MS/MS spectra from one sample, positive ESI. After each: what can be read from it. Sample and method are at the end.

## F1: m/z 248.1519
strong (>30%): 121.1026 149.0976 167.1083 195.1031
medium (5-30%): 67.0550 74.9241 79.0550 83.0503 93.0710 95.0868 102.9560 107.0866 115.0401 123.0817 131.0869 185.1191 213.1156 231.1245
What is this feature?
Fragments with one fitting formula: 67.0550 C5H7+. Formula: undetermined. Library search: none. RT = 4.8 min

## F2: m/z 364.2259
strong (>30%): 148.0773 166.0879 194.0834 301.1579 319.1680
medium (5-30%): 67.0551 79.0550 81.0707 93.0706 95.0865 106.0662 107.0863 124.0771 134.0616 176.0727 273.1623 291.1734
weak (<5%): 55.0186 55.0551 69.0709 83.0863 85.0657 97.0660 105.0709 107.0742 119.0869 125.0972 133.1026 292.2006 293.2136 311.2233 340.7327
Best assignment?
Mass differences fit C2H7N to 319.1680, C3H9NO2 to 273.1623. Fragments with one fitting formula: 107.0863 C8H11+, 106.0662 C7H8N+, 95.0865 C7H11+, 93.0706 C7H9+, 81.0707 C6H9+, 79.0550 C6H7+, 67.0551 C5H7+. Formula: undetermined. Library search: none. RT = 4.9 min

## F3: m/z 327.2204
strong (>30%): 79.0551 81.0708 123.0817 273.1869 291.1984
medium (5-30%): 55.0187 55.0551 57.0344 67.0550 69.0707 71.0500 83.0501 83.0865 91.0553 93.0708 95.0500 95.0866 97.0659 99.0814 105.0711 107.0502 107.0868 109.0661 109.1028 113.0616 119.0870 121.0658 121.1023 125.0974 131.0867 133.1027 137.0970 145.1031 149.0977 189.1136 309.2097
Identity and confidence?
Mass differences fit H2O to 309.2097, 2 H2O to 291.1984, 3 H2O to 273.1869. Fragments with one fitting formula: 137.0970 C9H13O+, 121.0658 C8H9O+, 107.0502 C7H7O+, 99.0814 C6H11O+, 97.0659 C6H9O+, 95.0866 C7H11+, 95.0500 C6H7O+, 93.0708 C7H9+, 91.0553 C7H7+, 83.0865 C6H11+, 83.0501 C5H7O+, 81.0708 C6H9+, 79.0551 C6H7+, 71.0500 C4H7O+, 69.0707 C5H9+, 67.0550 C5H7+, 57.0344 C3H5O+, 55.0551 C4H7+, 55.0187 C3H3O+. Often a marker: 91.0553 (benzyl or tropylium); isomers are possible. Formula: undetermined. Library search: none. RT = 5.0 min

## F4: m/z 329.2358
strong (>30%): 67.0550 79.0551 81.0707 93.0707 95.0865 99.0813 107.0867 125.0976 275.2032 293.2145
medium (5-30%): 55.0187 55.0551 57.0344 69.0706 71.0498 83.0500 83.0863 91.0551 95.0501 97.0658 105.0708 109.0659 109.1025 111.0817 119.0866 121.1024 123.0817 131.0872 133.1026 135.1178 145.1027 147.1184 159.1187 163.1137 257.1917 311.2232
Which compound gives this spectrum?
Mass differences fit 2 H2O to 293.2145, 3 H2O to 275.2032. Fragments with one fitting formula: 135.1178 C10H15+, 119.0866 C9H11+, 105.0708 C8H9+, 99.0813 C6H11O+, 97.0658 C6H9O+, 95.0865 C7H11+, 95.0501 C6H7O+, 93.0707 C7H9+, 91.0551 C7H7+, 83.0863 C6H11+, 83.0500 C5H7O+, 81.0707 C6H9+, 79.0551 C6H7+, 71.0498 C4H7O+, 69.0706 C5H9+, 67.0550 C5H7+, 57.0344 C3H5O+, 55.0551 C4H7+, 55.0187 C3H3O+. Often a marker: 91.0551 (benzyl or tropylium); isomers are possible. Formula: undetermined. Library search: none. RT = 5.0 min

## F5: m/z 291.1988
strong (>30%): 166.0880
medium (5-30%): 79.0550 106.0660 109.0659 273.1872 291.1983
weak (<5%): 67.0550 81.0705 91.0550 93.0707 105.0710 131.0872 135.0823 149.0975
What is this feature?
Fragments with one fitting formula: 79.0550 C6H7+. Formula: undetermined. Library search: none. RT = 5.1 min

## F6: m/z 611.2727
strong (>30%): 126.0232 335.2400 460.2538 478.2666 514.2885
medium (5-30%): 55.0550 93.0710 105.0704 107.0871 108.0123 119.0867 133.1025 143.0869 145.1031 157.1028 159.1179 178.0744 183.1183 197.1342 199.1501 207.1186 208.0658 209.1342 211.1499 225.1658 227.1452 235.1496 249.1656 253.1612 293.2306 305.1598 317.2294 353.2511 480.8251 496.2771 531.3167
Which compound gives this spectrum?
Mass differences fit SO3 to 531.3167. Fragments with one fitting formula: 159.1179 C12H15+, 105.0704 C8H9+, 93.0710 C7H9+, 55.0550 C4H7+. Formula: undetermined. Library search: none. RT = 4.9 min

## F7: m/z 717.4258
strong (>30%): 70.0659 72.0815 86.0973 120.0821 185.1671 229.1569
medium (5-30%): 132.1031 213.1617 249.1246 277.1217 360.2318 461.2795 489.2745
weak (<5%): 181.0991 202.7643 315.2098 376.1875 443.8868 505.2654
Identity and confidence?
Fragments with one fitting formula: 86.0973 C5H12N+, 72.0815 C4H10N+, 70.0659 C4H8N+. Often a marker: 86.0973 (leucine or isoleucine immonium), 70.0659 (proline immonium); isomers are possible. Formula: undetermined. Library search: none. RT = 4.8 min

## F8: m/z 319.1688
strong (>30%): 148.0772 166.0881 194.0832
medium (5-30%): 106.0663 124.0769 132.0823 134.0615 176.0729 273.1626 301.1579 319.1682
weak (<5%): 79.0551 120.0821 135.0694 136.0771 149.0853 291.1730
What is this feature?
Mass differences fit H2O to 301.1579, CH2O2 to 273.1626. Formula: undetermined. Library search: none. RT = 4.9 min

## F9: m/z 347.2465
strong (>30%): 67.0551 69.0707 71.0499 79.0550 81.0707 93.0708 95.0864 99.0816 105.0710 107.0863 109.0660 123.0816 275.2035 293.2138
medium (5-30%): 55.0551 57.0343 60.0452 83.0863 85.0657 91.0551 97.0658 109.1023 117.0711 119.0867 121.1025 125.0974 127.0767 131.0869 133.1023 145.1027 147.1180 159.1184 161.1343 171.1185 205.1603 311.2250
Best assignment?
Mass differences fit 2 H2O to 311.2250, 3 H2O to 293.2138. Fragments with one fitting formula: 109.1023 C8H13+, 107.0863 C8H11+, 97.0658 C6H9O+, 95.0864 C7H11+, 93.0708 C7H9+, 91.0551 C7H7+, 85.0657 C5H9O+, 83.0863 C6H11+, 81.0707 C6H9+, 79.0550 C6H7+, 71.0499 C4H7O+, 69.0707 C5H9+, 67.0551 C5H7+, 60.0452 C2H6NO+, 57.0343 C3H5O+, 55.0551 C4H7+. Often a marker: 91.0551 (benzyl or tropylium); isomers are possible. Formula: undetermined. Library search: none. RT = 4.9 min

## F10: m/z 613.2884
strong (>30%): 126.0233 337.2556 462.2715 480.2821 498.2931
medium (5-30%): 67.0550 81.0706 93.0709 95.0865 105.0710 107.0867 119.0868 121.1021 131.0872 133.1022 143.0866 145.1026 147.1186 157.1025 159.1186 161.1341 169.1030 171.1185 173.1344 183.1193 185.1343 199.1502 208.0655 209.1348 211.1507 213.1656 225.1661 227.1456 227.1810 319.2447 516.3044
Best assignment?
[M+NH4]+ of C26H45NO10S2; a weak lead is 3-Sulfocholyltaurine, CC(CCC(=O)NCCS(=O)(=O)O)C1CCC2C3C(O)CC4CC(OS(=O)(=O)O)CCC4(C)C3CC(O)C12C or something close to it. Class: Steroids and steroid derivatives. RT = 4.9 min.
Possible structures for C26H45NO10S2 [M+NH4]+ (probability): 3-Sulfocholyltaurine, CC(CCC(=O)NCCS(=O)(=O)O)C1CCC2C3C(O)CC4CC(OS(=O)(=O)O)CCC4(C)C3CC(O)C12C, p=0.26; CC(CCC(=O)NCCS(=O)(=O)O)C1CCC2C3C(OS(=O)(=O)O)CC4CC(O)CCC4(C)C3CC(O)C12C, p=0.16; something else, p=0.58
Peak assignments: m/z 498.2931 C23H48NO6S2+; m/z 337.2556 C21H37OS+; m/z 319.2447 C21H35S+; m/z 227.1810 C17H23+; m/z 227.1456 C13H23OS+; m/z 225.1661 C14H25S+; m/z 211.1507 C13H23S+; m/z 209.1348 C13H21S+; m/z 208.0655 C10H12N2OS+•; m/z 199.1502 C12H23S+; m/z 183.1193 C11H19S+; m/z 143.0866 C11H11+; m/z 133.1022 C10H13+; m/z 121.1021 C9H13+; m/z 95.0865 C7H11+; m/z 93.0709 C7H9+; m/z 81.0706 C6H9+; m/z 67.0550 C5H7+

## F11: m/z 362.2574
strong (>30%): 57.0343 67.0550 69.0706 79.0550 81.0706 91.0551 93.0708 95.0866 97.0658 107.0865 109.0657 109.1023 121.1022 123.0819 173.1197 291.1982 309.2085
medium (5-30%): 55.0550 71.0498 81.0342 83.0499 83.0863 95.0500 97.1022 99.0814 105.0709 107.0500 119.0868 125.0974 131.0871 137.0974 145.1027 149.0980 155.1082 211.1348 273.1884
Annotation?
Ion formula C18H36NO6+; adduct and structure open. RT = 4.9 min.
Peak assignments: m/z 173.1197 C12H15N+•; m/z 121.1022 C9H13+; m/z 109.1023 C8H13+; m/z 109.0657 C7H9O+; m/z 107.0865 C8H11+; m/z 107.0500 C7H7O+; m/z 105.0709 C8H9+; m/z 99.0814 C6H11O+; m/z 97.1022 C7H13+; m/z 97.0658 C6H9O+; m/z 95.0866 C7H11+; m/z 95.0500 C6H7O+; m/z 93.0708 C7H9+; m/z 91.0551 C7H7+; m/z 83.0863 C6H11+; m/z 83.0499 C5H7O+; m/z 81.0706 C6H9+; m/z 81.0342 C5H5O+; m/z 79.0550 C6H7+; m/z 71.0498 C4H7O+; m/z 69.0706 C5H9+; m/z 67.0550 C5H7+; m/z 57.0343 C3H5O+; m/z 55.0550 C4H7+

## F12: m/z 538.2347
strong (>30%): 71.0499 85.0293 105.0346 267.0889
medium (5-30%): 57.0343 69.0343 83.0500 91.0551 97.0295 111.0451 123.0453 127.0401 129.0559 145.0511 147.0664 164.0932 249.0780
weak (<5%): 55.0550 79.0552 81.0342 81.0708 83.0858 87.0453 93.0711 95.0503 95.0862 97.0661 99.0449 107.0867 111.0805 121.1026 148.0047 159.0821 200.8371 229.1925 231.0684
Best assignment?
Fragments with one fitting formula: 111.0451 C6H7O2+, 91.0551 C7H7+, 85.0293 C4H5O2+, 83.0500 C5H7O+, 71.0499 C4H7O+, 69.0343 C4H5O+, 57.0343 C3H5O+. Often a marker: 91.0551 (benzyl or tropylium); isomers are possible. Formula: undetermined. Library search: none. RT = 5.1 min

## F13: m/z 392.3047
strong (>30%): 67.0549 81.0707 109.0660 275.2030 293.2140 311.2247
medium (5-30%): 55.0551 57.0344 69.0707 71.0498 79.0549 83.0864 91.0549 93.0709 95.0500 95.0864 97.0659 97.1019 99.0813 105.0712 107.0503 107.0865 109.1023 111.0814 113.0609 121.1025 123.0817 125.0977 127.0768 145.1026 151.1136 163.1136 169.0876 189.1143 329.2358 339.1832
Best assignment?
Fragments with one fitting formula: 111.0814 C7H11O+, 109.1023 C8H13+, 107.0865 C8H11+, 99.0813 C6H11O+, 97.1019 C7H13+, 97.0659 C6H9O+, 95.0864 C7H11+, 95.0500 C6H7O+, 93.0709 C7H9+, 91.0549 C7H7+, 83.0864 C6H11+, 81.0707 C6H9+, 79.0549 C6H7+, 71.0498 C4H7O+, 69.0707 C5H9+, 67.0549 C5H7+, 57.0344 C3H5O+, 55.0551 C4H7+. Often a marker: 91.0549 (benzyl or tropylium); isomers are possible. Formula: undetermined. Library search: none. RT = 5.0 min

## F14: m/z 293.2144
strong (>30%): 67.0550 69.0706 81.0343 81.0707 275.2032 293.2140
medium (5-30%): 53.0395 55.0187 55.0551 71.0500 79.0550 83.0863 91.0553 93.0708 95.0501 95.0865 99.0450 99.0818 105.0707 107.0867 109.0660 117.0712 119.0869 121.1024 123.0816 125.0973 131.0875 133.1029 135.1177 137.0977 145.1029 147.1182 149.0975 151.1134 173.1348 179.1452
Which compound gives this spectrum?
Mass differences fit H2O to 275.2032. Fragments with one fitting formula: 93.0708 C7H9+, 91.0553 C7H7+, 83.0863 C6H11+, 81.0707 C6H9+, 81.0343 C5H5O+, 79.0550 C6H7+, 71.0500 C4H7O+, 69.0706 C5H9+, 67.0550 C5H7+, 55.0551 C4H7+, 55.0187 C3H3O+, 53.0395 C4H5+. Often a marker: 91.0553 (benzyl or tropylium); isomers are possible. Ranked ion formulas (unconfirmed): C15H33O3S+, score 0.10. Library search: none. RT = 4.9 min

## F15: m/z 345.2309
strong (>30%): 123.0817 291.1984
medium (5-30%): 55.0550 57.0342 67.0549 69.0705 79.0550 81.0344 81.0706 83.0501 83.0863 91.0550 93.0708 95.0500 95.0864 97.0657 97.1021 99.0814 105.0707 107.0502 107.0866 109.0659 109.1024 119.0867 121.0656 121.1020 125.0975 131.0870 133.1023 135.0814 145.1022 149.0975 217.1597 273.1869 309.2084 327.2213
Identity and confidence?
Mass differences fit 2 H2O to 309.2084, 3 H2O to 291.1984. Fragments with one fitting formula: 145.1022 C11H13+, 135.0814 C9H11O+, 121.1020 C9H13+, 121.0656 C8H9O+, 109.0659 C7H9O+, 107.0866 C8H11+, 107.0502 C7H7O+, 105.0707 C8H9+, 99.0814 C6H11O+, 97.1021 C7H13+, 97.0657 C6H9O+, 95.0864 C7H11+, 95.0500 C6H7O+, 93.0708 C7H9+, 91.0550 C7H7+, 83.0863 C6H11+, 83.0501 C5H7O+, 81.0706 C6H9+, 81.0344 C5H5O+, 79.0550 C6H7+, 69.0705 C5H9+, 67.0549 C5H7+, 57.0342 C3H5O+, 55.0550 C4H7+. Formula: undetermined. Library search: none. RT = 5.1 min

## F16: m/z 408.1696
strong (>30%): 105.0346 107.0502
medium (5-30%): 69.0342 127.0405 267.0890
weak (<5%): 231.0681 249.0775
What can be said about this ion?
Fragments with one fitting formula: 107.0502 C7H7O+, 69.0342 C4H5O+. Formula: undetermined. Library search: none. RT = 5.0 min

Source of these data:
Organism: Mus musculus
MS platform: Q Exactive
Study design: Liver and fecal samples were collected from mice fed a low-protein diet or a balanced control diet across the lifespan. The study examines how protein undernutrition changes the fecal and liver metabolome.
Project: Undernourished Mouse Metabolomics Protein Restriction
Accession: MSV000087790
